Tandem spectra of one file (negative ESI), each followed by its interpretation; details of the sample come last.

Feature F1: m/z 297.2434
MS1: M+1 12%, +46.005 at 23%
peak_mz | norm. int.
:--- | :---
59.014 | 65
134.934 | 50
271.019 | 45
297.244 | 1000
Tentative composition C18H33O3-. Retention 16.6 min. Collision energy 30.

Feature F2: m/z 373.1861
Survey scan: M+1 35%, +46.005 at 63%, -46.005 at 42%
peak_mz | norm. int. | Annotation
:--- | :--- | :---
54.932 | 174 | 
59.014 | 1000 | C2H3O2-
87.008 | 220 | C3H3O3-
113.061 | 181 | C6H9O2-
186.144 | 176 | 
247.164 | 186 | 
298.027 | 165 | 
356.720 | 166 | 
The ion is C18H29O8-. This scan alone may not settle the call. (p = 0.93). Retention 16.6 min. Collision energy 30.

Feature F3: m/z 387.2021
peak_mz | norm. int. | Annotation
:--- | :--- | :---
56.010 | 167 | 
59.014 | 1000 | C2H3O2-
87.009 | 177 | C3H3O3-
105.903 | 146 | 
134.954 | 148 | 
213.771 | 153 | 
387.206 | 231 | C19H31O8- (precursor)
Tentative composition C19H31O8-. (p = 0.72) The spectrum may be mixed. Retention 16.6 min. Collision energy 30.

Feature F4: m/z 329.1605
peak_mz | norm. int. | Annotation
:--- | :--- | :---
52.978 | 249 | 
59.014 | 1000 | C2H3O2-
143.072 | 498 | C7H11O3-
329.162 | 439 | C16H25O7- (precursor)
Tentative composition C16H25O7-. This scan alone may not settle the call. (p = 0.89) The spectrum may be mixed. Retention 16.6 min. Collision energy 30.

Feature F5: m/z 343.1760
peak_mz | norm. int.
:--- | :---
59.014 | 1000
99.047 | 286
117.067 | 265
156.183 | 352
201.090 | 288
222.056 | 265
Tentative composition C17H27O7-. The spectrum may be mixed. Retention 16.6 min. Collision energy 30.

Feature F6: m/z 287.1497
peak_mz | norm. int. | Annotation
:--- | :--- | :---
59.014 | 1000 | C2H3O2-
76.924 | 27 | 
87.008 | 33 | 
105.108 | 33 | 
133.058 | 26 | 
185.964 | 54 | 
203.974 | 120 | 
227.972 | 148 | 
228.982 | 28 | 
287.151 | 45 | C14H23O6- (precursor)
Tentative composition C14H23O6-. (p = 0.57) The spectrum may be mixed. Retention 16.7 min. Collision energy 30.

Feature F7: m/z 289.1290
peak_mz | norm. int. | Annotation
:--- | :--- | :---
57.011 | 54 | 
59.014 | 1000 | C2H3O2-
60.017 | 89 | 
113.061 | 69 | C6H9O2-
204.973 | 74 | 
228.975 | 117 | 
289.130 | 99 | C13H21O7- (precursor)
The ion is C13H21O7-. This scan alone may not settle the call. (p = 0.90) The spectrum may be mixed. Retention 16.7 min. Collision energy 30.

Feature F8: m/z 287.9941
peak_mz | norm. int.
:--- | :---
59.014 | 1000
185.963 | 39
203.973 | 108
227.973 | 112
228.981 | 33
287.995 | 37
Mass differences fit C2H4O2 to 227.973. Retention 16.7 min. Collision energy 30.

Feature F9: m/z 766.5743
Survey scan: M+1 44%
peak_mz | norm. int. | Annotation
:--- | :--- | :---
140.012 | 27 | 
305.249 | 1000 | C20H33O2-
306.253 | 103 | 
460.320 | 38 | 
478.328 | 94 | 
766.582 | 108 | C44H81NO7P- (precursor)
Likely formula C44H82NO7P ([M-H]-, ion C44H81NO7P-). Likely class: Glycerophospholipids. (p = 0.96). Retention 16.7 min. Collision energy 30.

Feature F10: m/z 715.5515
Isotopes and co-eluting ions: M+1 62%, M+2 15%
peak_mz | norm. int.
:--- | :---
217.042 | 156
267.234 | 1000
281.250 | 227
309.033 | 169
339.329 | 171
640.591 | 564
Tentative composition C44H75O7-. This scan alone may not settle the call. Retention 16.7 min. Collision energy 30.

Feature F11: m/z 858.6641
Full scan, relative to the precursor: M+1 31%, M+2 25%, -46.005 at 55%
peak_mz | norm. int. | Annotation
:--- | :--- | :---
92.011 | 91 | 
92.106 | 92 | 
215.094 | 155 | 
217.072 | 215 | C9H13O6-
217.108 | 286 | C10H17O5-
224.014 | 103 | 
281.250 | 251 | 
295.263 | 496 | 
307.264 | 1000 | C20H35O2-
350.250 | 93 | 
444.791 | 96 | 
496.478 | 99 | 
784.629 | 436 | C45H86NO9-
Tentative composition C48H92NO11-. This scan alone may not settle the call. (p = 0.84). Retention 16.7 min. Collision energy 30.

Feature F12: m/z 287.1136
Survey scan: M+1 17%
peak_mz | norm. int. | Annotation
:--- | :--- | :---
59.014 | 1000 | C2H3O2-
87.009 | 34 | 
185.964 | 40 | 
203.973 | 96 | 
227.974 | 158 | 
266.252 | 33 | 
287.115 | 45 | C13H19O7- (precursor)
Tentative composition C13H19O7-. (p = 0.56). Retention 16.7 min. Collision energy 30.

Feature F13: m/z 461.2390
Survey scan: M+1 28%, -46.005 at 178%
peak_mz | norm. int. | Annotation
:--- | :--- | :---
55.004 | 163 | 
59.014 | 1000 | C2H3O2-
62.071 | 159 | 
113.061 | 244 | C6H9O2-
131.134 | 172 | 
The ion is C22H37O10-. This scan alone may not settle the call. (p = 0.98). Retention 16.7 min. Collision energy 30.

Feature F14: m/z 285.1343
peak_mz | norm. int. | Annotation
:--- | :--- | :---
59.014 | 1000 | C2H3O2-
87.009 | 327 | C3H3O3-
97.065 | 293 | C6H9O-
Likely formula C14H22O6 ([M-H]-, ion C14H21O6-). (p = 0.76) The spectrum may be mixed. Retention 16.7 min. Collision energy 30.

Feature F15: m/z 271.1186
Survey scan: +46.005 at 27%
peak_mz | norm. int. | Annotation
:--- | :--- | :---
59.014 | 431 | C2H3O2-
175.957 | 350 | 
271.118 | 1000 | C13H19O6- (precursor)
The ion is C13H19O6-. This scan alone may not settle the call. (p = 0.97). Retention 16.7 min. Collision energy 30.

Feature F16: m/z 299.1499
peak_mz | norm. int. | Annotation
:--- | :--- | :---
59.014 | 735 | C2H3O2-
87.009 | 436 | C3H3O3-
94.868 | 302 | 
217.003 | 386 | 
299.150 | 1000 | C15H23O6- (precursor)
Tentative composition C15H23O6-. This scan alone may not settle the call. (p = 0.84) The spectrum may be mixed. Retention 16.7 min. Collision energy 30.

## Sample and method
Organism: Caenorhabditis elegans
Acquired on: Thermo Orbitrap ID-X Tribrid
Study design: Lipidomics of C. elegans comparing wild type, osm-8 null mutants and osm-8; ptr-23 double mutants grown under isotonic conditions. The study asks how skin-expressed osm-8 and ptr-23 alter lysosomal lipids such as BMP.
Medium: NGM plates with OP50, 51 mM NaCl
Genotype: wild type
Material: whole worms (day 1 adults)
Time: day 1 adult
Method: negative mode lipidomics, C18
Data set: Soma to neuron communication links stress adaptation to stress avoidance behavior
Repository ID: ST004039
